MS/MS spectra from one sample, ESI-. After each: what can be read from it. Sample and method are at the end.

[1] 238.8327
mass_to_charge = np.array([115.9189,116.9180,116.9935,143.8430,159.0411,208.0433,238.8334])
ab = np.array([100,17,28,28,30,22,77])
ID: Reads as inorganic or metal-containing ion. A better scan would help confirm this. Confidence 0.77. The spectrum may be mixed. Eluted at 583 s. Collision energy 15.

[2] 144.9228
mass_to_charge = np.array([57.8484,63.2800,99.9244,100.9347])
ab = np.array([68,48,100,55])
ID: Reads as inorganic or metal-containing ion. A better scan would help confirm this. Confidence 0.78. Eluted at 591 s. Collision energy 15.

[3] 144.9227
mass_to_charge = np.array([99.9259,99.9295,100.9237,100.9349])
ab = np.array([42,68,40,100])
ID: Reads as inorganic or metal-containing ion. A better scan would help confirm this. Confidence 0.78. Eluted at 600 s. Collision energy 15.

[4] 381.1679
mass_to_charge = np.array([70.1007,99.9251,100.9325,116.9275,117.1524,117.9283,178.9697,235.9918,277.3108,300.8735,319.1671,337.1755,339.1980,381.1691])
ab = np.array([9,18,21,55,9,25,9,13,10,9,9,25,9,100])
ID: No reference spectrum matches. No confident formula. Eluted at 610 s. Collision energy 15.

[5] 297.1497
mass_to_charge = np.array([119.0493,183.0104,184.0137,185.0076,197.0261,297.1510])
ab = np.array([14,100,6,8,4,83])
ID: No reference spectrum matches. Tentative formulas, best first: C19H21O3- (47% of fragment height). Top candidate: [M-H]- of C19H22O3. Eluted at 618 s. Collision energy 15.

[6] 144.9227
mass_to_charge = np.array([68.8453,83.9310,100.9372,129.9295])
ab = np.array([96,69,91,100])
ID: Reads as inorganic or metal-containing ion. A better scan would help confirm this. Confidence 0.78. Eluted at 629 s. Collision energy 15.

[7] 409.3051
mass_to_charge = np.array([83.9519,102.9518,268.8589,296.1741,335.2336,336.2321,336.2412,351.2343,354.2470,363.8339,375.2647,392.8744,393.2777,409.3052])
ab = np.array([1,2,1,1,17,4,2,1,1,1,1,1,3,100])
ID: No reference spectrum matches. Tentative formulas, best first: C23H41N2O4- (47% of fragment height). Eluted at 642 s. Collision energy 15.

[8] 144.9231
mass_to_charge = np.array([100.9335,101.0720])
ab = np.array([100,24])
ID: Reads as inorganic or metal-containing ion. A better scan would help confirm this. Confidence 0.78. Eluted at 645 s. Collision energy 15.

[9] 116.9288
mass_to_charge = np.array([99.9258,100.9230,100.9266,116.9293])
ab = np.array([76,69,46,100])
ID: Reads as inorganic or metal-containing ion. A better scan would help confirm this. Confidence 0.78. Eluted at 651 s. Collision energy 15.

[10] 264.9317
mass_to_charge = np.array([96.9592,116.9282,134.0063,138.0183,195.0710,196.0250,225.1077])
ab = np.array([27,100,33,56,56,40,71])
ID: Reads as inorganic or metal-containing ion. A better scan would help confirm this. Confidence 0.78. Eluted at 667 s. Collision energy 15.

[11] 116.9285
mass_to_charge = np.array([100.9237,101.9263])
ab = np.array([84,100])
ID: Reads as inorganic or metal-containing ion. A better scan would help confirm this. Confidence 0.78. Eluted at 669 s. Collision energy 15.

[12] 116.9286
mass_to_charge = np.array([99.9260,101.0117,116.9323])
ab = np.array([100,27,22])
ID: Reads as inorganic or metal-containing ion. A better scan would help confirm this. Confidence 0.78. Eluted at 680 s. Collision energy 15.

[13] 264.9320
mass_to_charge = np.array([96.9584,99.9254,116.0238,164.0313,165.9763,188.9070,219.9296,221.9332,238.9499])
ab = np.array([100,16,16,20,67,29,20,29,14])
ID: Reads as inorganic or metal-containing ion. A better scan would help confirm this. Confidence 0.78. Eluted at 693 s. Collision energy 15.

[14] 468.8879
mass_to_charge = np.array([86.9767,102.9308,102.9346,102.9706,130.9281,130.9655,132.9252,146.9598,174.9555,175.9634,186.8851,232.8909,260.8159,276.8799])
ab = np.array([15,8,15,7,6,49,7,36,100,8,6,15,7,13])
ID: Reads as inorganic or metal-containing ion. A better scan would help confirm this. Confidence 0.78. Eluted at 805 s. Collision energy 15.

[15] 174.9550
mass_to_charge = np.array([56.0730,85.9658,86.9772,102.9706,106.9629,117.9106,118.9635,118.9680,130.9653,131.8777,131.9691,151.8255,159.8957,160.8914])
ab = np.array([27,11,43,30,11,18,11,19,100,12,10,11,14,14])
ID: Reads as inorganic or metal-containing ion. A better scan would help confirm this. Confidence 0.78. Eluted at 807 s. Collision energy 15.

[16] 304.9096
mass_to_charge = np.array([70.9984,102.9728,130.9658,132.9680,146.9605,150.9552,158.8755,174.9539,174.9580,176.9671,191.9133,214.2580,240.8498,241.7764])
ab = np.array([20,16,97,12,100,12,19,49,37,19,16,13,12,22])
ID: Reads as inorganic or metal-containing ion. A better scan would help confirm this. Confidence 0.78. Eluted at 807 s. Collision energy 15.

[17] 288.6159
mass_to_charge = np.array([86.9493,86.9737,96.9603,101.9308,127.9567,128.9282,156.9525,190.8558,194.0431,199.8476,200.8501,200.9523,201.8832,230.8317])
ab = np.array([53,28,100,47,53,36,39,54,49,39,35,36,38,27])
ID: Reads as multiply charged ion. Another ion of the same compound would help confirm this. Confidence 0.90. Eluted at 811 s. Collision energy 15.

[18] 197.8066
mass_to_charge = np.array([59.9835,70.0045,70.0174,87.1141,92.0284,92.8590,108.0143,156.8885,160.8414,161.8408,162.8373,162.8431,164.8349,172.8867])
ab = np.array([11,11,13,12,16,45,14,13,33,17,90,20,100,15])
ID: Reads as inorganic or metal-containing ion. A better scan would help confirm this. Confidence 0.78. Eluted at 815 s. Collision energy 15.

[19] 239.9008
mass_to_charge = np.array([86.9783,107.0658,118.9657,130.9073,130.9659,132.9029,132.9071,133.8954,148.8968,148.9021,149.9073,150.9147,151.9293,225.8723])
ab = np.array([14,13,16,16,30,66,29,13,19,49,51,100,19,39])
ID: Reads as inorganic or metal-containing ion. A better scan would help confirm this. Confidence 0.78. Eluted at 819 s. Collision energy 15.

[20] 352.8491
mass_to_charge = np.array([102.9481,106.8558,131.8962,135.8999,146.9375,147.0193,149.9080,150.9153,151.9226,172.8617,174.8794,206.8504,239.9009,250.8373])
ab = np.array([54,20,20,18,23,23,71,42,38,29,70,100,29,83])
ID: Reads as inorganic or metal-containing ion. A better scan would help confirm this. Confidence 0.78. Eluted at 824 s. Collision energy 15.

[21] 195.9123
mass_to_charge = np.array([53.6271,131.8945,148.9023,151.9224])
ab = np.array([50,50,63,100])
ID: Ion formula C5HCl3NO-; adduct and structure open. A better scan would help confirm this. Much of the strong signal is not assigned to this ion. Eluted at 824 s. Collision energy 15.

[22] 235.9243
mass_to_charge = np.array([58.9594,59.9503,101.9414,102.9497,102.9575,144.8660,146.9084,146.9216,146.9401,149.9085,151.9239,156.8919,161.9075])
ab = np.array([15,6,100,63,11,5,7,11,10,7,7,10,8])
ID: Reads as inorganic or metal-containing ion. Confidence 0.80. Eluted at 828 s. Collision energy 15.

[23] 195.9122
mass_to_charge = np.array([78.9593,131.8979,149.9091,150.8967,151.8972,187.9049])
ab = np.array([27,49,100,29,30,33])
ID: Reads as inorganic or metal-containing ion. Confidence 0.80. Eluted at 832 s. Collision energy 15.

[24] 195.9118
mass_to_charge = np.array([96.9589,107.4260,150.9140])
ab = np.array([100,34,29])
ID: Ion formula C5HCl3NO-; adduct and structure open. A better scan would help confirm this. Much of the strong signal is not assigned to this ion. Eluted at 839 s. Collision energy 15.

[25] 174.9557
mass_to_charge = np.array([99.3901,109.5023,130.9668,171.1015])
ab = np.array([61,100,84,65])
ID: Reads as inorganic or metal-containing ion. A better scan would help confirm this. Confidence 0.78. Eluted at 846 s. Collision energy 15.

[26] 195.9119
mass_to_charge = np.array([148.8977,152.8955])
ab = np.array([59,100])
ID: Reads as inorganic or metal-containing ion. A better scan would help confirm this. Confidence 0.78. Eluted at 847 s. Collision energy 15.

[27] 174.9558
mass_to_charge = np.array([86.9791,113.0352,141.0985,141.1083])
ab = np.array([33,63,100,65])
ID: Reads as inorganic or metal-containing ion. A better scan would help confirm this. Confidence 0.78. Eluted at 854 s. Collision energy 15.

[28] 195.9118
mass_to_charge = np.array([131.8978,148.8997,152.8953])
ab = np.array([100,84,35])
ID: Reads as inorganic or metal-containing ion. Confidence 0.80. Eluted at 855 s. Collision energy 15.

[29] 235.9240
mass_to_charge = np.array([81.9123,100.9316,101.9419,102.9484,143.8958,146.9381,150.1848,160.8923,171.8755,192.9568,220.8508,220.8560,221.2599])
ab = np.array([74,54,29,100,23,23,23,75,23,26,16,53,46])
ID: Reads as inorganic or metal-containing ion. A better scan would help confirm this. Confidence 0.78. Eluted at 860 s. Collision energy 15.

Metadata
Instrument: Waters SYNAPT G2-S
